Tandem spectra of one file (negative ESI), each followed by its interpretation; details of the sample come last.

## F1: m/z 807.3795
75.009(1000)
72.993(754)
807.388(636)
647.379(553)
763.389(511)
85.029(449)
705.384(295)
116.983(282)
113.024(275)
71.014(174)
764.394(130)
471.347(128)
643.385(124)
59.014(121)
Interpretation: Low-mass fragments fit 113.024 C5H5O3-, 85.029 C4H5O2-, 75.009 C2H3O3-, 72.993 C2HO3-, 71.014 C3H3O2-, 59.014 C2H3O2-. Commonly read as 113.024 (hexuronic acid or hexose fragment), though other structures fit. CE 27.5.

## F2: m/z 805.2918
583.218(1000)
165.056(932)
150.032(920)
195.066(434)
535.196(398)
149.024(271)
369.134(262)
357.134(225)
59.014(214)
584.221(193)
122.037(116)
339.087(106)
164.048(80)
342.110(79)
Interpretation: Likely formula C37H46O16 ([M+CH3COO]-, ion C39H49O18-). CE 27.5.
Assigned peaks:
59.014 C2H3O2-
122.037 C7H6O2-•
149.024 C8H5O3-
150.032 C8H6O3-•
165.056 C9H9O3-
195.066 C10H11O4-
357.134 C20H21O6-

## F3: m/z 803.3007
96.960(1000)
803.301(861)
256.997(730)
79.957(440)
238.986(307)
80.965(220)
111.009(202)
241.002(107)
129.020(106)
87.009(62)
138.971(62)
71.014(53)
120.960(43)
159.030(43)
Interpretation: Low-mass fragments fit 129.020 C5H5O4-, 111.009 C5H3O3-, 87.009 C3H3O3-, 71.014 C3H3O2-. CE 27.5.

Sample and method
Source given for the study: Bassia scoparia
MS platform: Q Exactive
Study: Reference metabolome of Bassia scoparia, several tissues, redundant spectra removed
